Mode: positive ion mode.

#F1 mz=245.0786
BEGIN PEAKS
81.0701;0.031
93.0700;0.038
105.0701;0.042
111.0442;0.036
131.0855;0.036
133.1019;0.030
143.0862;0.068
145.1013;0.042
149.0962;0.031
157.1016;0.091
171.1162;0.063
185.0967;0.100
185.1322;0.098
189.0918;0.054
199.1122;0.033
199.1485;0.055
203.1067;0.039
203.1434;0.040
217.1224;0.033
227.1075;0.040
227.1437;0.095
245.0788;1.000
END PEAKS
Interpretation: By mass alone: 149.0962 C10H13O+, 145.1013 C11H13+, 143.0862 C11H11+, 133.1019 C10H13+, 131.0855 C10H11+, 111.0442 C6H7O2+, 105.0701 C8H9+, 93.0700 C7H9+, 81.0701 C6H9+. Retention 8.9 min.

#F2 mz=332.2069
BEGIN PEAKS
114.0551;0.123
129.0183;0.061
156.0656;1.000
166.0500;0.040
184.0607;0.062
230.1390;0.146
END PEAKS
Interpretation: By mass alone: 156.0656 C7H10NO3+, 129.0183 C5H5O4+, 114.0551 C5H8NO2+. Retention 9.0 min.

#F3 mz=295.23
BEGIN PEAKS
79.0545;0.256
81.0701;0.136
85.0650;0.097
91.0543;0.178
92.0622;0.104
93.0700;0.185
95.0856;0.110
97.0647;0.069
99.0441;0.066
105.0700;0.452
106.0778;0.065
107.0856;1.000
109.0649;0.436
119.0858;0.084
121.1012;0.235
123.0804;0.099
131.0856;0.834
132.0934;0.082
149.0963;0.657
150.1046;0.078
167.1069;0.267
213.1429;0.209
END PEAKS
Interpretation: By mass alone: 95.0856 C7H11+, 93.0700 C7H9+, 91.0543 C7H7+, 85.0650 C5H9O+, 81.0701 C6H9+, 79.0545 C6H7+. Commonly read as 91.0543 (benzyl or tropylium), though other structures fit. Retention 9.1 min.

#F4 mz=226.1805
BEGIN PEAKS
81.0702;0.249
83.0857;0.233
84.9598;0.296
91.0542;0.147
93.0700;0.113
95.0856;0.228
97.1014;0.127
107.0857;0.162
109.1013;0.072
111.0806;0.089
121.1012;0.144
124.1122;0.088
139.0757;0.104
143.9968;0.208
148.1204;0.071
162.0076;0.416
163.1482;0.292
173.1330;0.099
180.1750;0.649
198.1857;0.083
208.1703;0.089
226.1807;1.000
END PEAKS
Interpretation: By mass alone: 163.1482 C12H19+, 139.0757 C8H11O2+, 124.1122 C8H14N+, 121.1012 C9H13+, 111.0806 C7H11O+, 109.1013 C8H13+, 107.0857 C8H11+, 97.1014 C7H13+, 95.0856 C7H11+, 93.0700 C7H9+, 83.0857 C6H11+, 81.0702 C6H9+. Retention 9.1 min.

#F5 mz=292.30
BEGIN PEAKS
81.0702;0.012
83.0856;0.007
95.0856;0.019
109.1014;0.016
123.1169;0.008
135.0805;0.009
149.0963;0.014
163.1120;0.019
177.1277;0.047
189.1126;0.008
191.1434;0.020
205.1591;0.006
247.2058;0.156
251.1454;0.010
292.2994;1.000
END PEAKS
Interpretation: By mass alone: 123.1169 C9H15+, 109.1014 C8H13+, 95.0856 C7H11+, 81.0702 C6H9+. Retention 9.2 min.

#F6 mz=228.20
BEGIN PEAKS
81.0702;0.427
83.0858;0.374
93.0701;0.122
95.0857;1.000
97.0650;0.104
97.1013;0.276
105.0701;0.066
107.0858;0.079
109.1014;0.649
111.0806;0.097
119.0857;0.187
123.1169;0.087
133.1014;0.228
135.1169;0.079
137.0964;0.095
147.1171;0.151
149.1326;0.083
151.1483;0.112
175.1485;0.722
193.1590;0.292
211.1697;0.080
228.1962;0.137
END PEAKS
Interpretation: No confident match or formula. Retention 9.4 min.

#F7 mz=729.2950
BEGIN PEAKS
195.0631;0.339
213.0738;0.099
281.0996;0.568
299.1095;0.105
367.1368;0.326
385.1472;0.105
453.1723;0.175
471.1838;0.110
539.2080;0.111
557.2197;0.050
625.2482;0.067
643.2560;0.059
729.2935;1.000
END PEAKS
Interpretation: No annotation. Retention 9.4 min.

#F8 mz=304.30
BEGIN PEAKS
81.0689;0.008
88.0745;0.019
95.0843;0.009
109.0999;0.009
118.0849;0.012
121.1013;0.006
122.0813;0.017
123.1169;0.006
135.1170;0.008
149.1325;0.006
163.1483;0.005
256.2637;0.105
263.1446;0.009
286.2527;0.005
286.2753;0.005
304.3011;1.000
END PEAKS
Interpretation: By mass alone: 163.1483 C12H19+, 149.1325 C11H17+, 135.1170 C10H15+, 123.1169 C9H15+, 121.1013 C9H13+. Retention 9.4 min.

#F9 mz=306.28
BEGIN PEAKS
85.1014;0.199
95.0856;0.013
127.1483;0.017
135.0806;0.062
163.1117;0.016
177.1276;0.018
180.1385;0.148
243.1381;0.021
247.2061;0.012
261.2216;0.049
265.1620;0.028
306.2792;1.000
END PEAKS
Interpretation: By mass alone: 163.1117 C11H15O+, 135.0806 C9H11O+, 127.1483 C9H19+, 95.0856 C7H11+, 85.1014 C6H13+. Retention 9.4 min.

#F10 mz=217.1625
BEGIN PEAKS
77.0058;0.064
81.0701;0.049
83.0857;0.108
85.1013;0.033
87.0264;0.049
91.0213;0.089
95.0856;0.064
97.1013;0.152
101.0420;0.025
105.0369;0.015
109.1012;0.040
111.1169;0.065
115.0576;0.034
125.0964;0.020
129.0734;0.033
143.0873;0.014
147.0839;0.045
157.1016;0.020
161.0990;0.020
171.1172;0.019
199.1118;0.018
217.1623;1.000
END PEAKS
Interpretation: By mass alone: 111.1169 C8H15+, 97.1013 C7H13+, 85.1013 C6H13+, 83.0857 C6H11+. Retention 9.5 min.

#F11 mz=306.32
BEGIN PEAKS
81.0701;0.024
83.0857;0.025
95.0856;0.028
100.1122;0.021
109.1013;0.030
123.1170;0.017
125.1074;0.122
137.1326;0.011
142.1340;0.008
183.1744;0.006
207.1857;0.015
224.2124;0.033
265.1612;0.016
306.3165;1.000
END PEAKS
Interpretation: By mass alone: 100.1122 C6H14N+, 95.0856 C7H11+, 83.0857 C6H11+, 81.0701 C6H9+. Retention 9.6 min.

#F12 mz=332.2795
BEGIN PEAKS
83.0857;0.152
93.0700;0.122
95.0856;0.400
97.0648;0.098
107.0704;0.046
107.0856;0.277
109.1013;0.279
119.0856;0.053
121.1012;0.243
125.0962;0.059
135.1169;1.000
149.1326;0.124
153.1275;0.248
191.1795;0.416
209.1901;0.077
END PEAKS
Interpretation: By mass alone: 125.0962 C8H13O+, 121.1012 C9H13+, 119.0856 C9H11+, 109.1013 C8H13+, 107.0856 C8H11+, 97.0648 C6H9O+, 95.0856 C7H11+, 93.0700 C7H9+, 83.0857 C6H11+. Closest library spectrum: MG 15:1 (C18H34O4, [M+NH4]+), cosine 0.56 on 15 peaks; too weak to name it. Retention 9.6 min.

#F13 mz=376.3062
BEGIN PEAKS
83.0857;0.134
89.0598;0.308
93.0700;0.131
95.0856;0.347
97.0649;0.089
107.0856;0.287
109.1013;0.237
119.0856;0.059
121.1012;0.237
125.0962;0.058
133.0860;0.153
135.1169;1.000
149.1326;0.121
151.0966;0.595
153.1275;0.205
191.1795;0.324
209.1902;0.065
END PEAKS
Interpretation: By mass alone: 153.1275 C10H17O+, 151.0966 C6H15O4+, 149.1326 C11H17+, 135.1169 C10H15+, 133.0860 C6H13O3+, 125.0962 C8H13O+, 121.1012 C9H13+, 119.0856 C9H11+, 109.1013 C8H13+, 107.0856 C8H11+, 97.0649 C6H9O+, 95.0856 C7H11+, 93.0700 C7H9+, 89.0598 C4H9O2+, 83.0857 C6H11+. Commonly read as 133.0860 (polyethylene glycol unit), 89.0598 (polyethylene glycol unit), though other structures fit. Retention 9.7 min.

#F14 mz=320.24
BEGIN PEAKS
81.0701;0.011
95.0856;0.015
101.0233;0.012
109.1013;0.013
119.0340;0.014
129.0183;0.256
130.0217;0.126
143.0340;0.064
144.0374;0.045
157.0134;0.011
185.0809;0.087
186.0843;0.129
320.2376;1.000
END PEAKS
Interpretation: By mass alone: 119.0340 C4H7O4+, 109.1013 C8H13+, 95.0856 C7H11+. Retention 9.8 min.

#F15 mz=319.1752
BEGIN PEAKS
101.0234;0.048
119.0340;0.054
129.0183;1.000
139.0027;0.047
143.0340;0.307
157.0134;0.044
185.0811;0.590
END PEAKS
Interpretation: By mass alone: 143.0340 C6H7O4+, 129.0183 C5H5O4+, 119.0340 C4H7O4+. Retention 9.8 min.

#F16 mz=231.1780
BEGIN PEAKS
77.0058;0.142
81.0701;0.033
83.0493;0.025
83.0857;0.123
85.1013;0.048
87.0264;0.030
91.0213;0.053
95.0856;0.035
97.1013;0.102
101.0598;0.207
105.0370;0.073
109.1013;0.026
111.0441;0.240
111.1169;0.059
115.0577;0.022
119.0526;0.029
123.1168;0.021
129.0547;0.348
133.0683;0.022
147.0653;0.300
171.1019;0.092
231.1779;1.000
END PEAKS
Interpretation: By mass alone: 111.1169 C8H15+, 97.1013 C7H13+, 85.1013 C6H13+, 83.0857 C6H11+. Retention 9.8 min.

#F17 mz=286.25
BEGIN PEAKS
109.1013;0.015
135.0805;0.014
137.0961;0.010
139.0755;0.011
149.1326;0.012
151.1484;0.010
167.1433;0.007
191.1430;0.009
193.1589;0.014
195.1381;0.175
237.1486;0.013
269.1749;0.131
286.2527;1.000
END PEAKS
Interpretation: By mass alone: 151.1484 C11H19+, 149.1326 C11H17+, 109.1013 C8H13+. Retention 9.8 min.

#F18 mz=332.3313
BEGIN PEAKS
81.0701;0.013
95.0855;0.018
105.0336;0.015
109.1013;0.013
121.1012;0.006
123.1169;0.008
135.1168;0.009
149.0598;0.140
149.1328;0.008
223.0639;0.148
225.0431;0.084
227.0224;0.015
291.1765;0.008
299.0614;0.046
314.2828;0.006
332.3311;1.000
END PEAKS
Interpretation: Reads as siloxane background ion. Retention 9.9 min.

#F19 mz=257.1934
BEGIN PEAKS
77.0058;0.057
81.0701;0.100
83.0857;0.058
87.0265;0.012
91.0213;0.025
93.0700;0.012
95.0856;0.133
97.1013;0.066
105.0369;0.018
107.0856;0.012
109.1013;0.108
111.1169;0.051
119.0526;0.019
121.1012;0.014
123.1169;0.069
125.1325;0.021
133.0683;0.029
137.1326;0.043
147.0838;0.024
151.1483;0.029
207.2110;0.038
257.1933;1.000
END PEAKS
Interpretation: By mass alone: 151.1483 C11H19+, 137.1326 C10H17+, 125.1325 C9H17+, 123.1169 C9H15+, 111.1169 C8H15+, 109.1013 C8H13+, 97.1013 C7H13+, 95.0856 C7H11+, 83.0857 C6H11+, 81.0701 C6H9+. Retention 10.3 min.

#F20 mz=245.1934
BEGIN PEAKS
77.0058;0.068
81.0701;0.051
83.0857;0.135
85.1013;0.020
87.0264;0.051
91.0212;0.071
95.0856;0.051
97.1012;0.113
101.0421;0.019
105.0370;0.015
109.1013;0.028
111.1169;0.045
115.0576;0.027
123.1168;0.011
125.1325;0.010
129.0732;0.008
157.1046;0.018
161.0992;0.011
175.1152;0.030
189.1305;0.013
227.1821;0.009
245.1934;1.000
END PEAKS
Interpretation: By mass alone: 125.1325 C9H17+, 111.1169 C8H15+, 97.1012 C7H13+, 85.1013 C6H13+, 83.0857 C6H11+. Retention 10.3 min.

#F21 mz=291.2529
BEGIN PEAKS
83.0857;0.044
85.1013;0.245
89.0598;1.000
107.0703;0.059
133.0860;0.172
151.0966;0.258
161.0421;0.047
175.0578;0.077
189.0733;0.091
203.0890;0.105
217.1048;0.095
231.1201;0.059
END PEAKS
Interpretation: By mass alone: 151.0966 C6H15O4+, 133.0860 C6H13O3+, 107.0703 C4H11O3+, 89.0598 C4H9O2+, 85.1013 C6H13+. Commonly read as 133.0860 (polyethylene glycol unit), 89.0598 (polyethylene glycol unit), though other structures fit. Retention 10.4 min.

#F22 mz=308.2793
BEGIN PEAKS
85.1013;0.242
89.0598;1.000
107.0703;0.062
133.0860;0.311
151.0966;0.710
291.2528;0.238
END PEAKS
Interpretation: By mass alone: 151.0966 C6H15O4+, 107.0703 C4H11O3+, 89.0598 C4H9O2+, 85.1013 C6H13+. Commonly read as 89.0598 (polyethylene glycol unit), though other structures fit. Retention 10.4 min.

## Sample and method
Source given for the study: environmental samples
Acquired on: Q Exactive
Study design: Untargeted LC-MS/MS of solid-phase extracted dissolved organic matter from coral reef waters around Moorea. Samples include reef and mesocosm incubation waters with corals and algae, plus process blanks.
Setting: coral reef, Moorea
Extract: solid-phase extraction (PPL)
Material: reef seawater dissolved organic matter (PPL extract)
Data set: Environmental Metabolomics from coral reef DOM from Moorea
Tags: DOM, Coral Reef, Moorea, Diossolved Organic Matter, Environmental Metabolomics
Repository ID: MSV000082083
